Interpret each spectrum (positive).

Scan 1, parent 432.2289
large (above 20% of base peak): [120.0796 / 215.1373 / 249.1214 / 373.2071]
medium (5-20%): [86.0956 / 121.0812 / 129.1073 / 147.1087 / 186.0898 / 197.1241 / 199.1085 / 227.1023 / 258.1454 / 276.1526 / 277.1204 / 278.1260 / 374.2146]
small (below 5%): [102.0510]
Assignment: Fragments with one fitting formula: 120.0796 C8H10N+, 86.0956 C5H12N+. RT 175 s.

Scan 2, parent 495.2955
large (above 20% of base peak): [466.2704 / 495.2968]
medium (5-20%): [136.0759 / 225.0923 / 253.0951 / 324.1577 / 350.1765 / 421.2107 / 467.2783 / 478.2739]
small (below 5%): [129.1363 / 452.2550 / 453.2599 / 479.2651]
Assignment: Ion formula C28H39N4O4+; adduct and structure open. A better scan would help confirm this. RT 169 s.

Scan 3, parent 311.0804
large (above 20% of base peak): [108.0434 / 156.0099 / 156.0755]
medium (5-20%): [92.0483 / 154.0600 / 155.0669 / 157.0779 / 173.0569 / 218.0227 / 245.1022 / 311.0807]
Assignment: [M+H]+ of C12H14N4O4S, probably Sulfadimethoxine, COc1cc(NS(=O)(=O)c2ccc(N)cc2)nc(OC)n1. Class: Benzene and substituted derivatives. RT 232 s.
Peak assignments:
311.0807 precursor
245.1022 C12H13N4O2+ loss of H2O2S
218.0227 C6H8N3O4S+ (piece *S(=O)(=O)Nc1cc(OC)nc(OC)n1)
156.0755 C6H10N3O2+ (piece *Nc1cc(OC)nc(OC)n1)
156.0099 C6H6NO2S+ (piece *S(=O)(=O)c1ccc(N)cc1)
154.0600 C6H8N3O2+ (piece *Nc1cc(OC)nc(OC)n1)
108.0434 C6H6NO+
92.0483 C6H6N+ (piece *c1ccc(N)cc1)
Structure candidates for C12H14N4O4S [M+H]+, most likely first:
Sulfadimethoxine, COc1cc(NS(=O)(=O)c2ccc(N)cc2)nc(OC)n1, p=0.79
sulphamoprine, COc1cc(OC)nc(NS(=O)(=O)c2ccc(N)cc2)n1, p=0.09
Sulfadoxine, COc1ncnc(NS(=O)(=O)c2ccc(N)cc2)c1OC, p=0.05
not listed, p=0.07

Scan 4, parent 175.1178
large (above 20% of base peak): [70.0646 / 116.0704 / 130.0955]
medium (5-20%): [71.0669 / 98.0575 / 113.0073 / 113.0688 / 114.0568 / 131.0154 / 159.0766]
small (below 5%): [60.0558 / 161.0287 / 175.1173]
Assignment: [M+H]+ of C6H14N4O2, probably Arginine, NC(N)=NCCCC(N)C(=O)O. Class: Carboxylic acids and derivatives. RT 15 s.
Peak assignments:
175.1173 precursor
130.0955 C5H12N3O+ loss of CH3NO
116.0704 C5H10NO2+ (piece *CCCC(N)C(=O)O)
70.0646 C4H8N+ loss of C2H7N3O2
Structure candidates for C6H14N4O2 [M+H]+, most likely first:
Arginine, NC(N)=NCCCC(N)C(=O)O, p=0.84
not listed, p=0.16

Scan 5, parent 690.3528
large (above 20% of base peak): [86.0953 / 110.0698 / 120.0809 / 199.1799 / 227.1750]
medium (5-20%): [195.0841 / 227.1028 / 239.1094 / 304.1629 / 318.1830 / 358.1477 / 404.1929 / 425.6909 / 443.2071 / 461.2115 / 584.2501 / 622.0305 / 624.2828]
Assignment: Fragments with one fitting formula: 120.0809 C8H10N+, 110.0698 C5H8N3+, 86.0953 C5H12N+. RT 239 s.

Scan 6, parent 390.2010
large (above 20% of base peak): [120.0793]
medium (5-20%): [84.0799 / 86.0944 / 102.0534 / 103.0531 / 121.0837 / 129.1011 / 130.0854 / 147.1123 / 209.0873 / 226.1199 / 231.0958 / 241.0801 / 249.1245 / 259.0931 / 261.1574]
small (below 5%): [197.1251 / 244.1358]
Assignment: Tentative formulas, best first: C20H28N3O5+ (score 0.28, explains 83%). Precursor loses C5H7NO3 to 261.1574. Fragments with one fitting formula: 120.0793 C8H10N+, 103.0531 C8H7+, 102.0534 C4H8NO2+, 84.0799 C5H10N+. RT 139 s.

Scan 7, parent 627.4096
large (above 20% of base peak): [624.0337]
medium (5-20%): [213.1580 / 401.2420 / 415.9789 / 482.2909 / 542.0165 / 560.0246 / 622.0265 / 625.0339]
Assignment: Best ion formula, uncertain: C30H55N6O8+. A better scan would help confirm this. Much of the strong signal is not assigned to this ion. RT 210 s.

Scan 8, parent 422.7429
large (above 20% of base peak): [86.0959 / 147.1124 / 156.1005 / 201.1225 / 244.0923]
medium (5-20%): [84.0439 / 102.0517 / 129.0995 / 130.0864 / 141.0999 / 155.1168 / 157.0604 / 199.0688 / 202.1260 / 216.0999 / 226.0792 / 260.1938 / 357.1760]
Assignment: Fragments with one fitting formula: 130.0864 C6H12NO2+, 86.0959 C5H12N+, 84.0439 C4H6NO+. RT 200 s.

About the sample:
Organism: Mus musculus
Instrument: maXis
Study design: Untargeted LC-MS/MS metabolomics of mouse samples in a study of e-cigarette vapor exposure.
Sample metadata: extract: methanol; method: C18 reversed-phase UHPLC, positive mode, maXis Impact
Title: SEED - - E-cig
